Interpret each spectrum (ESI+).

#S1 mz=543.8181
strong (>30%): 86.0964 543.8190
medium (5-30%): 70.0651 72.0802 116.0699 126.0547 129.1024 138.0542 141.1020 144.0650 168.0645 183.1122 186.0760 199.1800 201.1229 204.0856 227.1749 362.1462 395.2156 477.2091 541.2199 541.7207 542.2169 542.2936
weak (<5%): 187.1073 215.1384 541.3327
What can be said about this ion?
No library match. No confident formula. Fragments with one fitting formula: 116.0699 C5H10NO2+, 86.0964 C5H12N+, 72.0802 C4H10N+, 70.0651 C4H8N+. Retention 4.6 min.

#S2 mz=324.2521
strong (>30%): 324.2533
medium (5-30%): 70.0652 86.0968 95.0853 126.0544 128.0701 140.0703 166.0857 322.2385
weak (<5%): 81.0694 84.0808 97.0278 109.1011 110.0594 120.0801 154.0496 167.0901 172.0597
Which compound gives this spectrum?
Likely formula C19H33NO3 ([M+H]+, ion C19H34NO3+). Retention 4.3 min.
Peak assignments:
324.2533: C19H34NO3+ (precursor)
166.0857: C9H12NO2+ loss of C10H22O
154.0496: C7H8NO3+ loss of C12H26
140.0703: C7H10NO2+ loss of C12H24O
128.0701: C6H10NO2+ loss of C13H24O
120.0801: C8H10N+
110.0594: C6H8NO+
109.1011: C8H13+
97.0278: C5H5O2+
95.0853: C7H11+
86.0968: C5H12N+
84.0808: C5H10N+
81.0694: C6H9+
70.0652: C4H8N+
Ranked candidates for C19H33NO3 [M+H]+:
Melophlin O, CCC(C)CCCCCCCCC(O)=C1C(=O)C(C)N(C)C1=O: 15%
Melophlin C, CCCCCCCC(C)CCCC(O)=C1C(=O)C(C)N(C)C1=O: 15%
Melophlin N, CC(C)CCCCCCCCCC(O)=C1C(=O)C(C)N(C)C1=O: 10%
melophlin B, CCCCCCCCC(C)CCC(O)=C1C(=O)C(C)N(C)C1=O: 9%
none of these: 51%

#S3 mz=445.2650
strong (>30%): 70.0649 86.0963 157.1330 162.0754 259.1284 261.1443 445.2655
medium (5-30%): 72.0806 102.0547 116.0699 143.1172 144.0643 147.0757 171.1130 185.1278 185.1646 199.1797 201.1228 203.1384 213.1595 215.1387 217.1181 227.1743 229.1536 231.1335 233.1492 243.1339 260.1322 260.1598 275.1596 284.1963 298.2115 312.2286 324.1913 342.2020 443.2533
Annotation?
Likely formula C20H36N4O7 ([M+H]+, ion C20H37N4O7+). Retention 4.8 min.
Peak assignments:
445.2655: C20H37N4O7+ (precursor)
342.2020: C16H28N3O5+ loss of C4H9NO2
324.1913: C16H26N3O4+ loss of C4H11NO3
312.2286: C16H30N3O3+ loss of C4H7NO4
298.2115: C15H28N3O3+ loss of C5H9NO4
284.1963: C14H26N3O3+ loss of C6H11NO4
275.1596: C12H23N2O5+ loss of C8H14N2O2
261.1443: C11H21N2O5+ loss of C9H16N2O2
260.1598: C11H22N3O4+ loss of C9H15NO3
259.1284: C11H19N2O5+ loss of C9H18N2O2
243.1339: C11H19N2O4+
233.1492: C10H21N2O4+
231.1335: C10H19N2O4+
229.1536: C11H21N2O3+
227.1743: C12H23N2O2+
217.1181: C9H17N2O4+
215.1387: C10H19N2O3+
213.1595: C11H21N2O2+
203.1384: C9H19N2O3+
201.1228: C9H17N2O3+
199.1797: C11H23N2O+
185.1646: C10H21N2O+
185.1278: C9H17N2O2+
171.1130: C8H15N2O2+
162.0754: C6H12NO4+
157.1330: C8H17N2O+
147.0757: C5H11N2O3+
144.0643: C6H10NO3+
143.1172: C7H15N2O+
116.0699: C5H10NO2+
102.0547: C4H8NO2+
86.0963: C5H12N+
72.0806: C4H10N+
70.0649: C4H8N+

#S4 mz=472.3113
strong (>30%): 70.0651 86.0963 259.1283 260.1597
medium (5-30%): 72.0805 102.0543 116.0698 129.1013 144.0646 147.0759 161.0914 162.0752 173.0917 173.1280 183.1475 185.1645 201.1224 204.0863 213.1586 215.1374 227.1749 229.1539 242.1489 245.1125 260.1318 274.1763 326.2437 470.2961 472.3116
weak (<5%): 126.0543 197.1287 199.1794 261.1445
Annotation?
Tentative composition C22H42N5O6+. Retention 4.9 min.
Peak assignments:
472.3116: C22H42N5O6+ (precursor)
326.2437: C17H32N3O3+ loss of C5H10N2O3
274.1763: C12H24N3O4+ loss of C10H18N2O2
261.1445: C11H21N2O5+
260.1597: C11H22N3O4+
259.1283: C11H19N2O5+
245.1125: C10H17N2O5+
242.1489: C11H20N3O3+
229.1539: C11H21N2O3+
227.1749: C12H23N2O2+
215.1374: C10H19N2O3+
213.1586: C11H21N2O2+
201.1224: C9H17N2O3+
199.1794: C11H23N2O+
197.1287: C10H17N2O2+
185.1645: C10H21N2O+
173.1280: C8H17N2O2+
173.0917: C7H13N2O3+
162.0752: C6H12NO4+
161.0914: C6H13N2O3+
147.0759: C5H11N2O3+
144.0646: C6H10NO3+
129.1013: C6H13N2O+
116.0698: C5H10NO2+
102.0543: C4H8NO2+
86.0963: C5H12N+
72.0805: C4H10N+
70.0651: C4H8N+

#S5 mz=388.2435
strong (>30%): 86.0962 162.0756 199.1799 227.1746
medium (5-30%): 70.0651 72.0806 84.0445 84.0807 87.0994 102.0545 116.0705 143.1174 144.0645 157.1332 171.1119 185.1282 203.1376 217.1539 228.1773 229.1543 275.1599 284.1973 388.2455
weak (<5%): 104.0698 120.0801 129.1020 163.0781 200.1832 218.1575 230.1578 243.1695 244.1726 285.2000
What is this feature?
Tentative composition C18H34N3O6+. Retention 4.8 min.
Peak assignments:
388.2455: C18H34N3O6+ (precursor)
284.1973: C14H26N3O3+ loss of C4H8O3
275.1599: C12H23N2O5+ loss of C6H11NO
243.1695: C12H23N2O3+ loss of C6H11NO3
229.1543: C11H21N2O3+ loss of C7H13NO3
227.1746: C12H23N2O2+ loss of C6H11NO4
217.1539: C10H21N2O3+ loss of C8H13NO3
203.1376: C9H19N2O3+ loss of C9H15NO3
199.1799: C11H23N2O+ loss of C7H11NO5
185.1282: C9H17N2O2+
171.1119: C8H15N2O2+
162.0756: C6H12NO4+
157.1332: C8H17N2O+
144.0645: C6H10NO3+
143.1174: C7H15N2O+
129.1020: C6H13N2O+
120.0801: C8H10N+
116.0705: C5H10NO2+
102.0545: C4H8NO2+
86.0962: C5H12N+
84.0807: C5H10N+
84.0445: C4H6NO+
72.0806: C4H10N+
70.0651: C4H8N+

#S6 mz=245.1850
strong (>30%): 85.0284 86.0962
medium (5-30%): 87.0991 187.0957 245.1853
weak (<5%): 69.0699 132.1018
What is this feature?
Likely H-Ile-Leu-OH, CCC(C)C(N)C(=O)NC(CC(C)C)C(=O)O or a close isomer (C12H24N2O3, [M+H]+). Likely class: Carboxylic acids and derivatives. Retention 2.0 min.
Peak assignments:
245.1853: C12H25N2O3+ (precursor)
132.1018: C6H14NO2+ loss of C6H11NO
86.0962: C5H12N+ loss of C7H13NO3
85.0284: C4H5O2+ loss of C8H20N2O
Ranked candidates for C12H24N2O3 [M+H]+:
Leucylleucine, CC(C)CC(N)C(=O)NC(CC(C)C)C(=O)O: 30%
H-Leu-Ile-OH, CCC(C)C(NC(=O)C(N)CC(C)C)C(=O)O: 5%
H-Ile-Leu-OH, CCC(C)C(N)C(=O)NC(CC(C)C)C(=O)O: 4%
Isoleucylisoleucine, CCC(C)C(N)C(=O)NC(C(=O)O)C(C)CC: 3%
none of these: 58%

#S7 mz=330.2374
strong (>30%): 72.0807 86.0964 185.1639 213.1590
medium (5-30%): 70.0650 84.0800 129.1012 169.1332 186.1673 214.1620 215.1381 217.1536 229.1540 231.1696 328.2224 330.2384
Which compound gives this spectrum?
Tentative composition C16H32N3O4+. Retention 4.4 min.
Peak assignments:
330.2384: C16H32N3O4+ (precursor)
231.1696: C11H23N2O3+ loss of C5H9NO
229.1540: C11H21N2O3+ loss of C5H11NO
217.1536: C10H21N2O3+ loss of C6H11NO
215.1381: C10H19N2O3+ loss of C6H13NO
213.1590: C11H21N2O2+ loss of C5H11NO2
185.1639: C10H21N2O+ loss of C6H11NO3
169.1332: C9H17N2O+ loss of C7H15NO3
129.1012: C6H13N2O+
86.0964: C5H12N+
84.0800: C5H10N+
72.0807: C4H10N+
70.0650: C4H8N+
Ranked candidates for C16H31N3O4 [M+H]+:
Leu-Val-Val, CC(C)CC(N)C(=O)NC(C(=O)NC(C(=O)O)C(C)C)C(C)C: 6%
Ile-Val-Val, CCC(C)C(N)C(=O)NC(C(=O)NC(C(=O)O)C(C)C)C(C)C: 4%
Val-Ile-Val, CCC(C)C(NC(=O)C(N)C(C)C)C(=O)NC(C(=O)O)C(C)C: 3%
none of these: 87%

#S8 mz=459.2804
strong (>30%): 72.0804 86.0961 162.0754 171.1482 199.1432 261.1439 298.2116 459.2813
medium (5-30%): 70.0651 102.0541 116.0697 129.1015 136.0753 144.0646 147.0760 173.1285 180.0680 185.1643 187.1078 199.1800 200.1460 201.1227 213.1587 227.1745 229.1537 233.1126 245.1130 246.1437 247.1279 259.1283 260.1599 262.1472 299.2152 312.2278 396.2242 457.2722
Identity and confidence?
Tentative composition C21H39N4O7+. Retention 4.7 min.
Peak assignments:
459.2813: C21H39N4O7+ (precursor)
312.2278: C16H30N3O3+ loss of C5H9NO4
298.2116: C15H28N3O3+ loss of C6H11NO4
261.1439: C11H21N2O5+ loss of C10H18N2O2
260.1599: C11H22N3O4+ loss of C10H17NO3
259.1283: C11H19N2O5+
247.1279: C10H19N2O5+
246.1437: C10H20N3O4+
245.1130: C10H17N2O5+
233.1126: C9H17N2O5+
229.1537: C11H21N2O3+
227.1745: C12H23N2O2+
213.1587: C11H21N2O2+
201.1227: C9H17N2O3+
199.1800: C11H23N2O+
199.1432: C10H19N2O2+
187.1078: C8H15N2O3+
185.1643: C10H21N2O+
173.1285: C8H17N2O2+
171.1482: C9H19N2O+
162.0754: C6H12NO4+
147.0760: C5H11N2O3+
144.0646: C6H10NO3+
136.0753: C8H10NO+
129.1015: C6H13N2O+
116.0697: C5H10NO2+
102.0541: C4H8NO2+
86.0961: C5H12N+
72.0804: C4H10N+
70.0651: C4H8N+

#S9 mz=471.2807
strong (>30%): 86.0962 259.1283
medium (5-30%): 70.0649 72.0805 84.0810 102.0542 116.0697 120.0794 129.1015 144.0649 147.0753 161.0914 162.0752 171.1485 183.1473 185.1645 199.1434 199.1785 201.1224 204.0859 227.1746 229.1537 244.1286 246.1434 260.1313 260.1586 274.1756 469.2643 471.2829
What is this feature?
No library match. No confident formula. Fragments with one fitting formula: 116.0697 C5H10NO2+, 102.0542 C4H8NO2+, 86.0962 C5H12N+, 84.0810 C5H10N+, 72.0805 C4H10N+, 70.0649 C4H8N+. Retention 4.8 min.

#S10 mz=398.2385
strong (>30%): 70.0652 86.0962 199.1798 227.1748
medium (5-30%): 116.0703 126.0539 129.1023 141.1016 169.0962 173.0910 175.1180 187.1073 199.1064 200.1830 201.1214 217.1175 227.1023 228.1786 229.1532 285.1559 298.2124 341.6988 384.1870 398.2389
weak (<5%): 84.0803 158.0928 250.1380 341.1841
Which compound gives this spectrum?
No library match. No confident formula. Fragments with one fitting formula: 116.0703 C5H10NO2+, 86.0962 C5H12N+, 70.0652 C4H8N+. Retention 4.4 min.

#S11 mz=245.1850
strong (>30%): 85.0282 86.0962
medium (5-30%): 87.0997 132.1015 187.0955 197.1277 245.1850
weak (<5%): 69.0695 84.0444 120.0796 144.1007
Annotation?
Likely H-Ile-Leu-OH, CCC(C)C(N)C(=O)NC(CC(C)C)C(=O)O or a close isomer (C12H24N2O3, [M+H]+). Retention 2.7 min.
Peak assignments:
245.1850: C12H25N2O3+ (precursor)
197.1277: C10H17N2O2+ loss of C2H8O
132.1015: C6H14NO2+ loss of C6H11NO
120.0796: C8H10N+ loss of C4H15NO3
86.0962: C5H12N+ loss of C7H13NO3
85.0282: C4H5O2+ loss of C8H20N2O
Ranked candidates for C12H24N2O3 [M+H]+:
Leucylleucine, CC(C)CC(N)C(=O)NC(CC(C)C)C(=O)O: 30%
H-Leu-Ile-OH, CCC(C)C(NC(=O)C(N)CC(C)C)C(=O)O: 5%
H-Ile-Leu-OH, CCC(C)C(N)C(=O)NC(CC(C)C)C(=O)O: 4%
Isoleucylisoleucine, CCC(C)C(N)C(=O)NC(C(=O)O)C(C)CC: 3%
none of these: 58%

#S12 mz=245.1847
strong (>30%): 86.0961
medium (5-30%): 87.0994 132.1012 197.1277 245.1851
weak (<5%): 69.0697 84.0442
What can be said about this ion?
Likely Leucylleucine, CC(C)CC(N)C(=O)NC(CC(C)C)C(=O)O or a close isomer (C12H24N2O3, [M+H]+). Likely class: Carboxylic acids and derivatives. Retention 3.6 min.
Peak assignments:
245.1851: C12H25N2O3+ (precursor)
197.1277: C10H17N2O2+ loss of C2H8O
132.1012: C6H14NO2+ loss of C6H11NO
86.0961: C5H12N+ loss of C7H13NO3
84.0442: C4H6NO+ loss of C8H19NO2
69.0697: C5H9+ loss of C7H16N2O3
Ranked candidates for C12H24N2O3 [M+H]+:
Leucylleucine, CC(C)CC(N)C(=O)NC(CC(C)C)C(=O)O: 20%
H-Leu-Ile-OH, CCC(C)C(NC(=O)C(N)CC(C)C)C(=O)O: 11%
H-Ile-Leu-OH, CCC(C)C(N)C(=O)NC(CC(C)C)C(=O)O: 6%
Isoleucylisoleucine, CCC(C)C(N)C(=O)NC(C(=O)O)C(C)CC: 3%
none of these: 60%

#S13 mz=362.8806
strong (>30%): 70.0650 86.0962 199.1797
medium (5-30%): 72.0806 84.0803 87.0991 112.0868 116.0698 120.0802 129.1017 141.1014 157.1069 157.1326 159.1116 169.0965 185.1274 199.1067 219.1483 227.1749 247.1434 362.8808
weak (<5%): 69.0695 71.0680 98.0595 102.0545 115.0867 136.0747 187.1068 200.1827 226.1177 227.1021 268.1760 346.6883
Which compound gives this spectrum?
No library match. No confident formula. Fragments with one fitting formula: 116.0698 C5H10NO2+, 86.0962 C5H12N+, 84.0803 C5H10N+, 72.0806 C4H10N+, 70.0650 C4H8N+. Retention 4.5 min.

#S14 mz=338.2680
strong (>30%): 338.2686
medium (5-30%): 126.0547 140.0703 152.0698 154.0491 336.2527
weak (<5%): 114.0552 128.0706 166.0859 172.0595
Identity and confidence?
Likely CCCCCCCCCCCCCC(=O)c1c(O)c(C)n(C)c1O or a close isomer (C20H35NO3, [M+H]+). Retention 2.0 min.
Peak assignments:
338.2686: C20H36NO3+ (precursor)
166.0859: C9H12NO2+ loss of C11H24O
154.0491: C7H8NO3+ loss of C13H28
152.0698: C8H10NO2+ loss of C12H26O
140.0703: C7H10NO2+ loss of C13H26O
128.0706: C6H10NO2+
114.0552: C5H8NO2+
Ranked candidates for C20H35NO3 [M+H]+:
CCCCCCCCCCCCCC(=O)c1c(O)c(C)n(C)c1O: 19%
CC(C)CCCCCCCCCCC(O)=C1C(=O)C(C)N(C)C1=O (in silico): 7%
3-(1-hydroxypentadecylidene)-1-methylpyrrolidine-2,4-dione, CCCCCCCCCCCCCCC(O)=C1C(=O)CN(C)C1=O: 5%
CCC(C)CCCCCCCCCCC(O)=C1C(=O)CN(C)C1=O: 4%
none of these: 65%

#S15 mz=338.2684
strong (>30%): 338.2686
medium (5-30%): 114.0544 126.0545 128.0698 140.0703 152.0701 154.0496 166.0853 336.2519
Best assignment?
Likely CCCCCCCCCCCCCC(=O)c1c(O)c(C)n(C)c1O or a close isomer (C20H35NO3, [M+H]+). Retention 2.6 min.
Peak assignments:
338.2686: C20H36NO3+ (precursor)
166.0853: C9H12NO2+ loss of C11H24O
154.0496: C7H8NO3+ loss of C13H28
152.0701: C8H10NO2+ loss of C12H26O
140.0703: C7H10NO2+ loss of C13H26O
128.0698: C6H10NO2+
114.0544: C5H8NO2+
Ranked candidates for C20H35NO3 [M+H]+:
CCCCCCCCCCCCCC(=O)c1c(O)c(C)n(C)c1O: 19%
CC(C)CCCCCCCCCCC(O)=C1C(=O)C(C)N(C)C1=O (in silico): 7%
3-(1-hydroxypentadecylidene)-1-methylpyrrolidine-2,4-dione, CCCCCCCCCCCCCCC(O)=C1C(=O)CN(C)C1=O: 5%
CCC(C)CCCCCCCCCCC(O)=C1C(=O)CN(C)C1=O: 4%
none of these: 65%

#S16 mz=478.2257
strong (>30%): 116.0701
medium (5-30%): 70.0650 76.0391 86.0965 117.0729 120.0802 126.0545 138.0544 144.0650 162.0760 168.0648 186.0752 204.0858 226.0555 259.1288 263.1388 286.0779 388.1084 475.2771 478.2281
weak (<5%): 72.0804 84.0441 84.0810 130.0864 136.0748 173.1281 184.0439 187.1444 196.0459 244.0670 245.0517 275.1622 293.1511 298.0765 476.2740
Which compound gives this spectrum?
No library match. No confident formula. Fragments with one fitting formula: 116.0701 C5H10NO2+, 86.0965 C5H12N+, 76.0391 C2H6NO2+, 70.0650 C4H8N+. Retention 5.1 min.

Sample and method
Organism: Melophlus (sponge)
Extract: dichloromethane-methanol (1:1)
Method: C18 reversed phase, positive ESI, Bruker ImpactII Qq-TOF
Material: frozen sponge tissue
Setting: Guam
Title: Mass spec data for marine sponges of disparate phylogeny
